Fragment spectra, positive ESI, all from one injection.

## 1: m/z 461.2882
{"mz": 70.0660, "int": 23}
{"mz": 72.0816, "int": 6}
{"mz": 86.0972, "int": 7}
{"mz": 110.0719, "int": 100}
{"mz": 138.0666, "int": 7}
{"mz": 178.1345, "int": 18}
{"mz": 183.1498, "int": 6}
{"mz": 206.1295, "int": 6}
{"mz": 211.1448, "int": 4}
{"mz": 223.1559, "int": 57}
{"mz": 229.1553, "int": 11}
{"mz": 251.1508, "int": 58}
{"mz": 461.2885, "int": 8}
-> Low-mass fragments fit 138.0666 C6H8N3O+, 110.0719 C5H8N3+, 86.0972 C5H12N+. Possible markers: 110.0719 (histidine immonium). Candidate ion formulas, none certain: C23H37N6O4+ 0.13. Retention time: 48 s.

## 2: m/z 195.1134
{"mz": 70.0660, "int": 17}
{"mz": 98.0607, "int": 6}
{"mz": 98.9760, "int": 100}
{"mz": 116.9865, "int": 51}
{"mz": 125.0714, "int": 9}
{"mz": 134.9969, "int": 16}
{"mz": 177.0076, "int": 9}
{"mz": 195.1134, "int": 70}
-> Ion formula probably C10H15N2O2+. Some main peaks are unassigned, so the spectrum may be mixed. Retention time: 49 s.

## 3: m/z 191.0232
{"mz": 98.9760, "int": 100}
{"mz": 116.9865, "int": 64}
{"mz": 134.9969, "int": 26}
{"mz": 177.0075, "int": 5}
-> Likely calcium adduct ion: CaC5H11O5+. Retention time: 50 s.

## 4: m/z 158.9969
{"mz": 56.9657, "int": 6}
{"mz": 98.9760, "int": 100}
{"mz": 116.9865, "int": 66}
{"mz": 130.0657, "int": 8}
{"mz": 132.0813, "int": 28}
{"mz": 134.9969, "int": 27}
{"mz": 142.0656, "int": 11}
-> Likely calcium adduct ion: CaC4H7O4+. Retention time: 50 s.

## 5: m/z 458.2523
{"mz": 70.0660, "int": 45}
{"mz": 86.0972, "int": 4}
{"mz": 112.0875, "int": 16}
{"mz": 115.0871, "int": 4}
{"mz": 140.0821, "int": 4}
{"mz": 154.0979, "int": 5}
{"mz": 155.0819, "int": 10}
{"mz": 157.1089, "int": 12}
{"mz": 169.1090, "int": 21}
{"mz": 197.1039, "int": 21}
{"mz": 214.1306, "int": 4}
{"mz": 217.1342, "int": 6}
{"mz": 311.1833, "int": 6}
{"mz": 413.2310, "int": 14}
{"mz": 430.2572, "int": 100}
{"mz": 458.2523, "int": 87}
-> Ion formula probably C22H32N7O4+. Retention time: 51 s.
Structure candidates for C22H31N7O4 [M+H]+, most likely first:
N=C(N)NCCCC1NC(=O)CNC(=O)C2CCCN2C(=O)C(Cc2ccccc2)NC1=O (in silico), p=0.08
N=C(N)NCCCC1NC(=O)C(Cc2ccccc2)NC(=O)C2CCCN2C(=O)CNC1=O (in silico), p=0.04
other, p=0.88
Fragment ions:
70.0660: C4H8N+
86.0972: C5H12N+
112.0875: C5H10N3+
115.0871: C5H11N2O+
140.0821: C6H10N3O+
154.0979: C7H12N3O+
155.0819: C7H11N2O2+
157.1089: C6H13N4O+
169.1090: C7H13N4O+
197.1039: C8H13N4O2+
214.1306: C8H16N5O2+
217.1342: C13H17N2O+
311.1833: C13H23N6O3+ loss of C9H9NO
413.2310: C21H29N6O3+ loss of CH3NO
430.2572: C21H32N7O3+ loss of CO
458.2523: precursor

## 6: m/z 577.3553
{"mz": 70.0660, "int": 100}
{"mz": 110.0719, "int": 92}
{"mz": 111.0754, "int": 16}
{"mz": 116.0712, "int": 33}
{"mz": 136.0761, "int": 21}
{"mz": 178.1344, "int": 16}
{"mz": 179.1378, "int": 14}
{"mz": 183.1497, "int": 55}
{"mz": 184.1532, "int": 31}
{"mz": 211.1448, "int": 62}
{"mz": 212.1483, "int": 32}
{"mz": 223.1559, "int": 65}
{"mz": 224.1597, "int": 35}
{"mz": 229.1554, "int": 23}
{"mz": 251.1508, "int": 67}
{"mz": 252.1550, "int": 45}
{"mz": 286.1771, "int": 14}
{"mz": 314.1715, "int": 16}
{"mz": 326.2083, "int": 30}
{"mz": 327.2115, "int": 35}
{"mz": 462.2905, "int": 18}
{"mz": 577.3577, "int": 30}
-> Ion formula probably C28H46N7O6+. The selected precursor is its M+1 isotope peak. Retention time: 51 s.

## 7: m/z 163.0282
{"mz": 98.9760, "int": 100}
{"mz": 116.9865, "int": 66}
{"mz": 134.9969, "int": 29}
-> Reads as inorganic or metal-containing ion. Retention time: 53 s.

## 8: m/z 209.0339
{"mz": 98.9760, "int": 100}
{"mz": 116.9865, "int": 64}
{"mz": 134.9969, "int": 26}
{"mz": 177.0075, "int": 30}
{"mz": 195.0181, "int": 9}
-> Likely calcium adduct ion: CaC5H13O6+. Retention time: 53 s.

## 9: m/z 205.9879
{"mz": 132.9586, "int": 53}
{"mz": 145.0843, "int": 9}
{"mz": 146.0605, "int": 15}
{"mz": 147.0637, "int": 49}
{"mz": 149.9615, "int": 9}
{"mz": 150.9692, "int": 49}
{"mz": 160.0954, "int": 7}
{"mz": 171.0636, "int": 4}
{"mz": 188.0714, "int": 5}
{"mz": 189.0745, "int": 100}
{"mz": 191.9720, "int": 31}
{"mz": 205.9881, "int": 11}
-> Likely iron adduct ion: FeC5H10O5+. Retention time: 53 s.

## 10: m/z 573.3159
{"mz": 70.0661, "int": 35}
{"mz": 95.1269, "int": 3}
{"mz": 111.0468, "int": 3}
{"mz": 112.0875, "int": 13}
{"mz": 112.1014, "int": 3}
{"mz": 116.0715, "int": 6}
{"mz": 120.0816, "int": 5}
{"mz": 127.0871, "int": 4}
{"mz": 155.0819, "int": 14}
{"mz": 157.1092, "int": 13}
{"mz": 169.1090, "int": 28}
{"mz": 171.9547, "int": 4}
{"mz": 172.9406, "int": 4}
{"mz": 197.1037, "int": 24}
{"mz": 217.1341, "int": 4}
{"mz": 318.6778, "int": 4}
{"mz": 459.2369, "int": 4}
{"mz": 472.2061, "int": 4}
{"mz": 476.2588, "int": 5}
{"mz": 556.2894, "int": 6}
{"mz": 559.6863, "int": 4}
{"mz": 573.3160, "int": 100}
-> Tentatively NC(N)=NCCCC(N)C(=O)NCC(=O)N1CCCC1C(=O)NC(Cc1ccccc1)C(=O)N1CCCC1C(=O)O or a related isomer (C27H40N8O6, [M+H]+). Likely class: Polypeptides. Retention time: 53 s.
Fragment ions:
70.0661: C4H8N+
112.0875: C5H10N3+
116.0715: C5H10NO2+
120.0816: C8H10N+
127.0871: C6H11N2O+
155.0819: C7H11N2O2+
157.1092: C6H13N4O+
169.1090: C7H13N4O+
197.1037: C8H13N4O2+
217.1341: C13H17N2O+
459.2369: C22H31N6O5+ loss of C5H10N2O
556.2894: C27H38N7O6+ loss of NH3
573.3160: precursor

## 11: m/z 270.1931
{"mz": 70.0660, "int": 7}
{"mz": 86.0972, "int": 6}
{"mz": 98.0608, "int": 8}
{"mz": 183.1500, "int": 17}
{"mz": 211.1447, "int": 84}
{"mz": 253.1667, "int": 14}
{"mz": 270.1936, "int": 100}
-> Tentatively cyclo(L-Leu-Arg), CC(C)CC1NC(=O)C(CCCNC(=N)N)NC1=O or a related isomer (C12H23N5O2, [M+H]+). Likely class: Carboxylic acids and derivatives. Retention time: 53 s.
Structure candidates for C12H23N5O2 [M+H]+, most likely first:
cyclo(L-Leu-Arg), CC(C)CC1NC(=O)C(CCCNC(=N)N)NC1=O, p=0.21
CCC(C)C1NC(=O)C(CCCNC(=N)N)NC1=O (in silico), p=0.08
other, p=0.71
Fragment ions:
70.0660: C4H8N+
86.0972: C5H12N+ loss of C7H12N4O2
98.0608: C5H8NO+ loss of C7H16N4O
183.1500: C10H19N2O+ loss of C2H5N3O
211.1447: C11H19N2O2+ loss of CH5N3
253.1667: C12H21N4O2+ loss of NH3
270.1936: precursor

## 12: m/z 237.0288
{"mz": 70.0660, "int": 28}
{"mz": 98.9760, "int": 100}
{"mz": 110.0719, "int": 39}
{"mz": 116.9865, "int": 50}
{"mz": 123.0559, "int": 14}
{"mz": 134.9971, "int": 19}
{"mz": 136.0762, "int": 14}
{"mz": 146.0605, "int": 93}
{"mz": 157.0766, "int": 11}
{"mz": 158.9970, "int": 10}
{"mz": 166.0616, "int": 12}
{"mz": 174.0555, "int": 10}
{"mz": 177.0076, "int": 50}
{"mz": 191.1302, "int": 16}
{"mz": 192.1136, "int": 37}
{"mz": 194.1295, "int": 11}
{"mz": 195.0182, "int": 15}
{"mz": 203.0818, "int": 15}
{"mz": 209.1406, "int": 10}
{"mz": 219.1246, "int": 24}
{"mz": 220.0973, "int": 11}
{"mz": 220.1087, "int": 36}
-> Likely calcium adduct ion: CaC7H12NO4Na+. This scan alone may not settle the call. Retention time: 54 s.

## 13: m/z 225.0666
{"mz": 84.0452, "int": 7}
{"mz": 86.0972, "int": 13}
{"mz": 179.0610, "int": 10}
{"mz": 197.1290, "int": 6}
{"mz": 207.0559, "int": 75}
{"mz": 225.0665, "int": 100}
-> Tentatively phenazine-1-carboxylic acid, O=C(O)c1cccc2nc3ccccc3nc12 (C13H8N2O2, [M+H]+). Retention time: 54 s.
Structure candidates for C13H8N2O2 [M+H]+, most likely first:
phenazine-1-carboxylic acid, O=C(O)c1cccc2nc3ccccc3nc12, p=0.57
other, p=0.43
Fragment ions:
179.0610: C12H7N2+ loss of CH2O2
207.0559: C13H7N2O+ loss of H2O
225.0665: precursor

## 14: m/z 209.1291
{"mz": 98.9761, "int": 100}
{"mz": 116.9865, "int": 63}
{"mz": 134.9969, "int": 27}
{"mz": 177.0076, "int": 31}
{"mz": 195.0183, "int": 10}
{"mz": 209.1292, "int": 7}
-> Ion formula probably C11H17N2O2+. Another ion of the same compound would help confirm this. Some main peaks are unassigned, so the spectrum may be mixed. Retention time: 54 s.

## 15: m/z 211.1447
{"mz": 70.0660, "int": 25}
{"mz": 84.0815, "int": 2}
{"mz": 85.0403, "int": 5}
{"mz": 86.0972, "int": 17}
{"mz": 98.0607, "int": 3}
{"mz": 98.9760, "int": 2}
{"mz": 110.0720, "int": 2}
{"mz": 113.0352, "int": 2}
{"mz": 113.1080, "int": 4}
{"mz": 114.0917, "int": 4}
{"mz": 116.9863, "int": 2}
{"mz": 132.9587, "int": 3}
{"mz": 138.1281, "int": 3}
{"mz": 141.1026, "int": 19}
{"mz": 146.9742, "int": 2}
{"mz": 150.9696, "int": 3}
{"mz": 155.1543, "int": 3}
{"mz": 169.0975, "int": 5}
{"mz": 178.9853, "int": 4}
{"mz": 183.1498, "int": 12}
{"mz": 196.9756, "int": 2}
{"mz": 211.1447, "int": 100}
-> Tentatively Cyclo(proline-leucine), CC(C)CC1NC(=O)C2CCCN2C1=O or a related isomer (C11H18N2O2, [M+H]+). Likely class: Carboxylic acids and derivatives. Retention time: 55 s.
Structure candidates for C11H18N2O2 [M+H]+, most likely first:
Cyclo(proline-leucine), CC(C)CC1NC(=O)C2CCCN2C1=O, p=0.46
other, p=0.54
Fragment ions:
70.0660: C4H8N+ loss of C7H11NO2
84.0815: C5H10N+ loss of C6H9NO2
85.0403: C3H5N2O+ loss of C8H14O
86.0972: C5H12N+ loss of C6H7NO2
98.0607: C5H8NO+ loss of C6H11NO
113.0352: C4H5N2O2+ loss of C7H14
113.1080: C6H13N2+ loss of C5H6O2
114.0917: C6H12NO+ loss of C5H7NO
138.1281: C9H16N+ loss of C2H3NO2
141.1026: C7H13N2O+ loss of C4H6O
155.1543: C9H19N2+ loss of C2O2
169.0975: C8H13N2O2+ loss of C3H6
183.1498: C10H19N2O+ loss of CO
211.1447: precursor

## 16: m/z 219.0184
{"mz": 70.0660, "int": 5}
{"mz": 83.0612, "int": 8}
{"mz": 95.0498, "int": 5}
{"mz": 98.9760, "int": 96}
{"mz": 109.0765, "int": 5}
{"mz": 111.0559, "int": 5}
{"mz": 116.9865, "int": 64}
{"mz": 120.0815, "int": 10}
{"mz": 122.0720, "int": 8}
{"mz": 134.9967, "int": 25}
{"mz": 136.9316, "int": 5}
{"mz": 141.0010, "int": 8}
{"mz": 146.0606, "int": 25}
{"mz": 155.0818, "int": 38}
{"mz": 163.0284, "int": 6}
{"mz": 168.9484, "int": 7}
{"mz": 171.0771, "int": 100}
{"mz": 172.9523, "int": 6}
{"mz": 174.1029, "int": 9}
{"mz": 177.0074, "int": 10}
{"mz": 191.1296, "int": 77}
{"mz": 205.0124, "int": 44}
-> Low-mass fragments fit 111.0559 C5H7N2O+. Retention time: 56 s.

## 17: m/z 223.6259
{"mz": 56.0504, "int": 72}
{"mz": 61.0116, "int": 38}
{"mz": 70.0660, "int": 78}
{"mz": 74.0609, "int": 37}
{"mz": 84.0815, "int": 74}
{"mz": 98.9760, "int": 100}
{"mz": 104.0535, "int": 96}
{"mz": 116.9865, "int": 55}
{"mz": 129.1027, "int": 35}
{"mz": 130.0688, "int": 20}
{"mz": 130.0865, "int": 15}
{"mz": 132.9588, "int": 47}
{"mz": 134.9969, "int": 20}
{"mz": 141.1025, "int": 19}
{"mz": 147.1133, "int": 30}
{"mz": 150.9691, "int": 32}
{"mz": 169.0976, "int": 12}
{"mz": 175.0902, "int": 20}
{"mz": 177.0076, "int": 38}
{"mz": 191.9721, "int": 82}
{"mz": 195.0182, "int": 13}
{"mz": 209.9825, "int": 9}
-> Unknown. Retention time: 56 s.

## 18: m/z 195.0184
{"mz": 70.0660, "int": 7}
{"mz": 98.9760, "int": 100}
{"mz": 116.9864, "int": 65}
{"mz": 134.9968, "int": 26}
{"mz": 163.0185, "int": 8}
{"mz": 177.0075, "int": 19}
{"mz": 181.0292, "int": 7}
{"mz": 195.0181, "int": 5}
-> Likely calcium adduct ion: CaC4H11O6+. Retention time: 56 s.

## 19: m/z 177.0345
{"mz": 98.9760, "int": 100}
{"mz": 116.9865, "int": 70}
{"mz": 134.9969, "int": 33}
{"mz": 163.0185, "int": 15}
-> Likely calcium adduct ion: CaC7H9N2O+. Retention time: 57 s.

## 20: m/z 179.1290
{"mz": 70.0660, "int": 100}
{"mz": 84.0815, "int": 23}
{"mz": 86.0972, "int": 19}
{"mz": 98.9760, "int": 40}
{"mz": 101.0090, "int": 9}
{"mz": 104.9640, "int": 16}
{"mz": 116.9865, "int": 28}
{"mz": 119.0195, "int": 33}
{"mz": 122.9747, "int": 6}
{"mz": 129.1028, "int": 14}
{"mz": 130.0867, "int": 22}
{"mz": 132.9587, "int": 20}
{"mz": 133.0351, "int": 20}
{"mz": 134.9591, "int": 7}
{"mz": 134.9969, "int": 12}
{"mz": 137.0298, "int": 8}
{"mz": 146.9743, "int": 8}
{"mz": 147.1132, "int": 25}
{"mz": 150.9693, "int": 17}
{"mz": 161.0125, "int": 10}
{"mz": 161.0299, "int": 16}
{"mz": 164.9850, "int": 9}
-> Low-mass fragments fit 86.0972 C5H12N+, 84.0815 C5H10N+. Possible markers: 86.0972 (leucine or isoleucine immonium), 84.0815 (lysine or pipecolate immonium). Retention time: 57 s.

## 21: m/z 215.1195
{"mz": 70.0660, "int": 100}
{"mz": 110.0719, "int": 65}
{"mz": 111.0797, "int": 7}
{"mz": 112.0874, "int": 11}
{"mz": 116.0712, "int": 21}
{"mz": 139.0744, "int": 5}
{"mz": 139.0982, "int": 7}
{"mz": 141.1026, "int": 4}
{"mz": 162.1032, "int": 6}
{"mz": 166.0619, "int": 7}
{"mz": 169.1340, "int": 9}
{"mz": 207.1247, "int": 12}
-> Low-mass fragments fit 139.0982 C6H11N4+. Retention time: 58 s.

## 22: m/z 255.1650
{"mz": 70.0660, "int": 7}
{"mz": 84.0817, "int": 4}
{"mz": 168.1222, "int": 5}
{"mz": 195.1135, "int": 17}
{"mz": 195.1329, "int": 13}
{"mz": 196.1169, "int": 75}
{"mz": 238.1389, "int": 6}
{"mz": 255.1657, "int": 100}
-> Ion formula probably C11H20N5O2+. The selected precursor is its M+1 isotope peak. Retention time: 58 s.

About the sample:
Sample origin: Pseudomonas frederiksbergensis
Instrument: Q Exactive
Preparation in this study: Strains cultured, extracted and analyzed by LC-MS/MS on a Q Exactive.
This injection: strain: OS210
Study: Tiny Earth JGI strains Batch 1
MassIVE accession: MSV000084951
